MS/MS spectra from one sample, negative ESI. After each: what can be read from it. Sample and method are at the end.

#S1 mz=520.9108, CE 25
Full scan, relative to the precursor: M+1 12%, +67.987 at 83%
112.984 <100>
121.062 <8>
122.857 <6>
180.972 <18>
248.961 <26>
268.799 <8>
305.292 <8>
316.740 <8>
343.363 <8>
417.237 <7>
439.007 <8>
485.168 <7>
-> Likely inorganic or metal-containing ion. Estimated probability 0.80. Observed at 20.3 min.

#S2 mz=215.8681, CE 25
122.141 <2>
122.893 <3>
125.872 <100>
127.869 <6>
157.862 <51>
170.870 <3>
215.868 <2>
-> Likely inorganic or metal-containing ion. Estimated probability 0.80. Observed at 20.2 min.

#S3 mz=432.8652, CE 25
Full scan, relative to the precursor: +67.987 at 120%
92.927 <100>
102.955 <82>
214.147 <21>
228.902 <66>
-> Likely inorganic or metal-containing ion. Estimated probability 0.80. Observed at 20.2 min.

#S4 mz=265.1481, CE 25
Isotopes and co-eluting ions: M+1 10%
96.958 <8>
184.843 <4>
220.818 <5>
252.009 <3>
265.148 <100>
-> Tentative composition C12H25O4S-. Observed at 20.3 min.

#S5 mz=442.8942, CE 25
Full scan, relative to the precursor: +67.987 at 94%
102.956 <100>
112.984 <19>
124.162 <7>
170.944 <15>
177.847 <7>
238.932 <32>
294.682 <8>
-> Likely inorganic or metal-containing ion. Estimated probability 0.80. Observed at 20.3 min.

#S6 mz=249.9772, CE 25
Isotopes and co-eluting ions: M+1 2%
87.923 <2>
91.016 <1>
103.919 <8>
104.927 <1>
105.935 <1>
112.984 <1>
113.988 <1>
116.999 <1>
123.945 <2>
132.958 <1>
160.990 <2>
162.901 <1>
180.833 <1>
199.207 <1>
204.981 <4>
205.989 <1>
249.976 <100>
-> Likely inorganic or metal-containing ion. Estimated probability 0.80. Observed at 20.3 min.

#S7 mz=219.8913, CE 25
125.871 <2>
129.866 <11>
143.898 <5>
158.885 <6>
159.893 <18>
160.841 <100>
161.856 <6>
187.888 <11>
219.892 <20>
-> Likely inorganic or metal-containing ion. Estimated probability 0.80. Observed at 20.3 min.

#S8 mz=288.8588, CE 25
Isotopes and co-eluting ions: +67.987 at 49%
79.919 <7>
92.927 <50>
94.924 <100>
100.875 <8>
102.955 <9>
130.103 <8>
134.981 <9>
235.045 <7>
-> Likely inorganic or metal-containing ion. Estimated probability 0.80. Observed at 20.2 min.

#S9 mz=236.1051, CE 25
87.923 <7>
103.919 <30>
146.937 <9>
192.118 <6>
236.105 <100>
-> Likely inorganic or metal-containing ion. Estimated probability 0.80. The spectrum may be mixed. Observed at 20.2 min.

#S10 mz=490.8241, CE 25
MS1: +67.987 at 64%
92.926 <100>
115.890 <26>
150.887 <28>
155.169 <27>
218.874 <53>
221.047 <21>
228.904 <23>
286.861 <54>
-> Likely inorganic or metal-containing ion. Estimated probability 0.80. Observed at 20.2 min.

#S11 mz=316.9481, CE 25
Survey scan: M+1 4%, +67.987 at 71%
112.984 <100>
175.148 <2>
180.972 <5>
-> Likely inorganic or metal-containing ion. Estimated probability 0.65. Observed at 20.2 min.

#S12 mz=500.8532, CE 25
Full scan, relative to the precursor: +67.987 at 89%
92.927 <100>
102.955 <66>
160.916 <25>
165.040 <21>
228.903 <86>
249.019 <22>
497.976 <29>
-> Likely inorganic or metal-containing ion. Estimated probability 0.80. Observed at 20.2 min.

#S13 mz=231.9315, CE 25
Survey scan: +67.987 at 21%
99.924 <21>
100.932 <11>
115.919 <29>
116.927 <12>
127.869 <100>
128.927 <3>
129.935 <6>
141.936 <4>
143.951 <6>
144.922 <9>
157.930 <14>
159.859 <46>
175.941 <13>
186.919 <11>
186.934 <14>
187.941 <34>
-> Likely inorganic or metal-containing ion. Estimated probability 0.80. Observed at 20.2 min.

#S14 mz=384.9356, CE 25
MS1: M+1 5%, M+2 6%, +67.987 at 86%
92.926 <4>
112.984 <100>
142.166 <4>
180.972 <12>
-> Likely salt cluster ion: C6O6F9Na2-. This scan alone may not settle the call. Estimated probability 0.92. Observed at 20.3 min.

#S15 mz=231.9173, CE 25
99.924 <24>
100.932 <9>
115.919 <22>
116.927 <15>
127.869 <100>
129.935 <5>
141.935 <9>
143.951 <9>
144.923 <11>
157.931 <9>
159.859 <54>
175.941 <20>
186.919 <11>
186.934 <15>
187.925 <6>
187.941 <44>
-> Likely inorganic or metal-containing ion. Estimated probability 0.80. The spectrum may be mixed. Observed at 20.2 min.

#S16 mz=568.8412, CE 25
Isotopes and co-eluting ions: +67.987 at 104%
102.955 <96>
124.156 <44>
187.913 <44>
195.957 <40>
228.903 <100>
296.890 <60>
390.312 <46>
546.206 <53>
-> Likely salt cluster ion: C7H7O14Cl2Na8-. Estimated probability 0.59. Observed at 20.2 min.

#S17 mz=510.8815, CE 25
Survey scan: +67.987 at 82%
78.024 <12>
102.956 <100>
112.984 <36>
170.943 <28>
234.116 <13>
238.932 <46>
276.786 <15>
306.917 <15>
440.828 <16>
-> Likely inorganic or metal-containing ion. Estimated probability 0.80. Observed at 20.3 min.

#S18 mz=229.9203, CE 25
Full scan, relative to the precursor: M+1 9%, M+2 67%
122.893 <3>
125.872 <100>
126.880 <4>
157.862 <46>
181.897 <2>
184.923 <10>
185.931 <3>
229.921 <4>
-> Likely inorganic or metal-containing ion. Estimated probability 0.80. Observed at 20.3 min.

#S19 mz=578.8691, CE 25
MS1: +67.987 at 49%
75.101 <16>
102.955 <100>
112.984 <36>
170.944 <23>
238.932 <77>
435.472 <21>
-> Likely inorganic or metal-containing ion. Estimated probability 0.80. Observed at 20.2 min.

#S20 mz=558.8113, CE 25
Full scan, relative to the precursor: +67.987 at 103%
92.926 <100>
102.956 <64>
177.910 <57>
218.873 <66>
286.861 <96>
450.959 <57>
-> Likely inorganic or metal-containing ion. Estimated probability 0.80. Observed at 20.2 min.

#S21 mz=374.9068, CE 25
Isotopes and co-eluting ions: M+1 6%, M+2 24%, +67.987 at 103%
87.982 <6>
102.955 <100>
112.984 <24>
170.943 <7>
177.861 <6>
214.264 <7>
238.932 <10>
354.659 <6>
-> Likely salt cluster ion: C5H5O10ClNa5-. Estimated probability 0.97. Observed at 20.2 min.

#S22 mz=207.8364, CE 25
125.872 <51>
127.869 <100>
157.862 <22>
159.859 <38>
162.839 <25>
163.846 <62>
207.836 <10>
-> Likely inorganic or metal-containing ion. Estimated probability 0.80. Observed at 20.2 min.

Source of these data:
Source: Homo sapiens
Acquired on: Thermo Q Exactive Orbitrap
Preparation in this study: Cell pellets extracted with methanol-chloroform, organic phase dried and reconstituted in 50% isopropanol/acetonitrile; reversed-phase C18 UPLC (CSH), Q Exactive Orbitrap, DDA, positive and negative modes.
Genotype: STBD1 knockdown (shSTBD1)
Extract: methanol-chloroform lipid extraction
Strain: RCC4
Medium: DMEM with 10% fetal bovine serum
Material: renal cancer cells
Method: negative ion mode
Data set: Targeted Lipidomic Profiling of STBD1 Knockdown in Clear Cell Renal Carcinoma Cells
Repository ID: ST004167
